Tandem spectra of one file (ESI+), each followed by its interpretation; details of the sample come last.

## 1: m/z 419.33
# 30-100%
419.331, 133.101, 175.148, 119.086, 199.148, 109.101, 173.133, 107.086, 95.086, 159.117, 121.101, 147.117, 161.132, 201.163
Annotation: By mass alone: 119.086 C9H11+, 109.101 C8H13+, 107.086 C8H11+, 95.086 C7H11+. No formula scored well. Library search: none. Retention 5.4 min.

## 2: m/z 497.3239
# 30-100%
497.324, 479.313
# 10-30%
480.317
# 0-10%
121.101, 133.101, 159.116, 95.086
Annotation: No formula scored well. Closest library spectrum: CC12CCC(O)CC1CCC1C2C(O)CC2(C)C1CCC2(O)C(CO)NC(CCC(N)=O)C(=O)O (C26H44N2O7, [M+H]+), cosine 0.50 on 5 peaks; too weak to name it. Retention 5.4 min.

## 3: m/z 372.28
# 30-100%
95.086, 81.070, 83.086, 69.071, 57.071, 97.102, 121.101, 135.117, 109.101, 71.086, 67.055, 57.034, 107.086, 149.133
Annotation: By mass alone: 109.101 C8H13+, 107.086 C8H11+, 97.102 C7H13+, 95.086 C7H11+, 83.086 C6H11+, 81.070 C6H9+, 71.086 C5H11+, 69.071 C5H9+, 67.055 C5H7+, 57.071 C4H9+, 57.034 C3H5O+. No formula scored well. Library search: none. Retention 5.6 min.

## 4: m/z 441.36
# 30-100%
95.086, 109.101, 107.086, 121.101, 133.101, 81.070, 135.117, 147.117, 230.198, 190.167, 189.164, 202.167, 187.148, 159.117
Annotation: By mass alone: 109.101 C8H13+, 107.086 C8H11+, 95.086 C7H11+, 81.070 C6H9+. No formula scored well. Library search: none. Retention 5.3 min.

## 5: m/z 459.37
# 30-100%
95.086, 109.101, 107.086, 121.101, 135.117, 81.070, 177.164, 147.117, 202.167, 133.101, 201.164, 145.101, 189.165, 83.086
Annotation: By mass alone: 109.101 C8H13+, 107.086 C8H11+, 95.086 C7H11+, 83.086 C6H11+, 81.070 C6H9+. No formula scored well. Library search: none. Retention 5.4 min.

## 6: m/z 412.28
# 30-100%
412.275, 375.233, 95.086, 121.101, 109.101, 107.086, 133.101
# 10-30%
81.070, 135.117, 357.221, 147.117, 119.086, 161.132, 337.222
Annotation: By mass alone: 119.086 C9H11+, 109.101 C8H13+, 107.086 C8H11+, 95.086 C7H11+, 81.070 C6H9+. No formula scored well. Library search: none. Retention 5.6 min.

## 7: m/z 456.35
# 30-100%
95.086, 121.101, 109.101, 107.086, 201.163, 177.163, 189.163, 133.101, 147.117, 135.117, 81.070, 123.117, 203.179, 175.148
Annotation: By mass alone: 109.101 C8H13+, 107.086 C8H11+, 95.086 C7H11+, 81.070 C6H9+. No formula scored well. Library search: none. Retention 5.4 min.

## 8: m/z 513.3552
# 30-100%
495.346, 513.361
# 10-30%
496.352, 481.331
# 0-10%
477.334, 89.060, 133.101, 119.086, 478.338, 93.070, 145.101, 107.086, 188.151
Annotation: No formula scored well. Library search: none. Retention 5.3 min.

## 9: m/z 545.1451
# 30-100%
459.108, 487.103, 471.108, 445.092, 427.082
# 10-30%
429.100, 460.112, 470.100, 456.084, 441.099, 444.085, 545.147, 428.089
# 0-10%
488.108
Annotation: No formula scored well. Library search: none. Retention 5.5 min.

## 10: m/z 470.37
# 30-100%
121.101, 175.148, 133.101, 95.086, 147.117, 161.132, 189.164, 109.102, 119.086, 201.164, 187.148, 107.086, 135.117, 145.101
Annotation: By mass alone: 119.086 C9H11+, 109.102 C8H13+, 107.086 C8H11+, 95.086 C7H11+. No formula scored well. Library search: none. Retention 5.2 min.

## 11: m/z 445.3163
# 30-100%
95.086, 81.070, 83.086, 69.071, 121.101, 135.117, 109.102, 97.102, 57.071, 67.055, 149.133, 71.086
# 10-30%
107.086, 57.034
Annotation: By mass alone: 109.102 C8H13+, 107.086 C8H11+, 97.102 C7H13+, 95.086 C7H11+, 83.086 C6H11+, 81.070 C6H9+, 71.086 C5H11+, 69.071 C5H9+, 67.055 C5H7+, 57.071 C4H9+, 57.034 C3H5O+. No formula scored well. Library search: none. Retention 5.2 min.

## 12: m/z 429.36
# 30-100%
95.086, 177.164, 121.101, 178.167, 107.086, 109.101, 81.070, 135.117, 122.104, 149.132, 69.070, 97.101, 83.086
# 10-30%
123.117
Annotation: By mass alone: 109.101 C8H13+, 107.086 C8H11+, 97.101 C7H13+, 95.086 C7H11+, 83.086 C6H11+, 81.070 C6H9+, 69.070 C5H9+. No formula scored well. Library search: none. Retention 5.4 min.

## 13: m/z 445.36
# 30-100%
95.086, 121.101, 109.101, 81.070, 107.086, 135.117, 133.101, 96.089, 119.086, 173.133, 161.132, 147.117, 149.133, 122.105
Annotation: By mass alone: 119.086 C9H11+, 109.101 C8H13+, 107.086 C8H11+, 95.086 C7H11+, 81.070 C6H9+. No formula scored well. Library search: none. Retention 5.7 min.

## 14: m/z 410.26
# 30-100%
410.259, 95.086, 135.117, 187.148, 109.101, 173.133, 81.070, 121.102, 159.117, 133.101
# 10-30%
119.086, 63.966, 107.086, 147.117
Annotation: By mass alone: 119.086 C9H11+, 109.101 C8H13+, 107.086 C8H11+, 95.086 C7H11+, 81.070 C6H9+. No formula scored well. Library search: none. Retention 5.2 min.

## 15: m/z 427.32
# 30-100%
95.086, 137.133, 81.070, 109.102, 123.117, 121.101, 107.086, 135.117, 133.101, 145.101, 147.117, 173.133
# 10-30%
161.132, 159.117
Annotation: By mass alone: 137.133 C10H17+, 109.102 C8H13+, 107.086 C8H11+, 95.086 C7H11+, 81.070 C6H9+. No formula scored well. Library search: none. Retention 5.1 min.

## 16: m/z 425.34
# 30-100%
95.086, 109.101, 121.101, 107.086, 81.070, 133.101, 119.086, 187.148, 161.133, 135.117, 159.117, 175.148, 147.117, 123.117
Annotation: By mass alone: 119.086 C9H11+, 109.101 C8H13+, 107.086 C8H11+, 95.086 C7H11+, 81.070 C6H9+. No formula scored well. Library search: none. Retention 5.1 min.

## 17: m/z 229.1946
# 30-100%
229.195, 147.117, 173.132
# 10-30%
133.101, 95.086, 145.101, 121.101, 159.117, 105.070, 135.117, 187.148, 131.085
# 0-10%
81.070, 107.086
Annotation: By mass alone: 131.085 C10H11+, 107.086 C8H11+, 105.070 C8H9+, 95.086 C7H11+, 81.070 C6H9+. No formula scored well. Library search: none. Retention 5.4 min.

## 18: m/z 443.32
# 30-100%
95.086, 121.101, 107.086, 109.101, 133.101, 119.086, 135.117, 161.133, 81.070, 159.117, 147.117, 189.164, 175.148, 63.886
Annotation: By mass alone: 119.086 C9H11+, 109.101 C8H13+, 107.086 C8H11+, 95.086 C7H11+, 81.070 C6H9+. No formula scored well. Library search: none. Retention 5.2 min.

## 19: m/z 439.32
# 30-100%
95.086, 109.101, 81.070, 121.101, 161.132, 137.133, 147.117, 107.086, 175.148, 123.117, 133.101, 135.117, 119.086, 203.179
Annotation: By mass alone: 137.133 C10H17+, 119.086 C9H11+, 109.101 C8H13+, 107.086 C8H11+, 95.086 C7H11+, 81.070 C6H9+. No formula scored well. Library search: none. Retention 5.7 min.

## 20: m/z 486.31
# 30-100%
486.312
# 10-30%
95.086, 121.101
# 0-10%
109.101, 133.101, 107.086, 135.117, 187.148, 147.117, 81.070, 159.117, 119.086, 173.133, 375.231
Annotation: By mass alone: 119.086 C9H11+, 109.101 C8H13+, 107.086 C8H11+, 95.086 C7H11+, 81.070 C6H9+. No formula scored well. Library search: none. Retention 5.2 min.

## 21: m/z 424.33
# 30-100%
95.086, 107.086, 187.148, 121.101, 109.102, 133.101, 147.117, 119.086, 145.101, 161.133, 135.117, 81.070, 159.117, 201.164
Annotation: By mass alone: 119.086 C9H11+, 109.102 C8H13+, 107.086 C8H11+, 95.086 C7H11+, 81.070 C6H9+. No formula scored well. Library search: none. Retention 5.3 min.

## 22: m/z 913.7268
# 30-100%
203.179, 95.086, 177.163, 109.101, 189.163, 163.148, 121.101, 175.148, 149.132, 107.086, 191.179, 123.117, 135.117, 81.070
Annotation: By mass alone: 109.101 C8H13+, 107.086 C8H11+, 95.086 C7H11+, 81.070 C6H9+. No formula scored well. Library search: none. Retention 5.4 min.

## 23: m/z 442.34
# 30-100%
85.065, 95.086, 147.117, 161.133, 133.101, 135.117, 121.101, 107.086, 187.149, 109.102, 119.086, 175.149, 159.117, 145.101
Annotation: Composition C29H45O3+; not identified further. What was isolated is the M+1 isotope of that ion. Estimated probability 0.93. Retention 5.5 min.

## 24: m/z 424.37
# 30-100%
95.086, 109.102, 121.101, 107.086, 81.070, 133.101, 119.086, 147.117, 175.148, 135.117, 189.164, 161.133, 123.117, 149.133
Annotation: By mass alone: 119.086 C9H11+, 109.102 C8H13+, 107.086 C8H11+, 95.086 C7H11+, 81.070 C6H9+. No formula scored well. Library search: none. Retention 5.5 min.

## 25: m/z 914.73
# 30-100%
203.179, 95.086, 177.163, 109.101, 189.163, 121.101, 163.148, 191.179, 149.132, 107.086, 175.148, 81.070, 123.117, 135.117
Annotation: Composition C60H97O6+; not identified further. What was isolated is the M+1 isotope of that ion. Estimated probability 0.92. Retention 5.4 min.

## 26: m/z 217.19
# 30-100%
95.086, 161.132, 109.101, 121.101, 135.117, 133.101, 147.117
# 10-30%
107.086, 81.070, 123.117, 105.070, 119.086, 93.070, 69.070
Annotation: By mass alone: 69.070 C5H9+. No formula scored well. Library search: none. Retention 5.4 min.

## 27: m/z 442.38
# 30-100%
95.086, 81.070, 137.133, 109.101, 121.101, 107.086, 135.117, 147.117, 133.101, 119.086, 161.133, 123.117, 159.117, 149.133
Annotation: By mass alone: 137.133 C10H17+, 119.086 C9H11+, 109.101 C8H13+, 107.086 C8H11+, 95.086 C7H11+, 81.070 C6H9+. No formula scored well. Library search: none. Retention 5.1 min.

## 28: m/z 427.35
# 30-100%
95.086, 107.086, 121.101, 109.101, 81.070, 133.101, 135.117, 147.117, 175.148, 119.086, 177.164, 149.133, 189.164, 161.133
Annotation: By mass alone: 119.086 C9H11+, 109.101 C8H13+, 107.086 C8H11+, 95.086 C7H11+, 81.070 C6H9+. No formula scored well. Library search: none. Retention 5.7 min.

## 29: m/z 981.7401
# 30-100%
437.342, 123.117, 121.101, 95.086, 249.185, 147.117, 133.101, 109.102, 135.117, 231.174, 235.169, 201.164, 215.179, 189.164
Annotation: By mass alone: 109.102 C8H13+, 95.086 C7H11+. No formula scored well. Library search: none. Retention 5.3 min.

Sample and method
Species: Euphorbiaceae
Mass spectrometer: Q-Exactive Plus
Preparation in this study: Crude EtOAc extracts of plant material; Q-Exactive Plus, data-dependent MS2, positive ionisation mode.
Setting: New Caledonia
Extract: ethyl acetate
Method: Q-Exactive Plus, ddMS2, positive mode
Material: plant crude extract
Data set: New Caledonian Euphorbiaceae part1
Tags: euphorbiaceae, new-caledonia
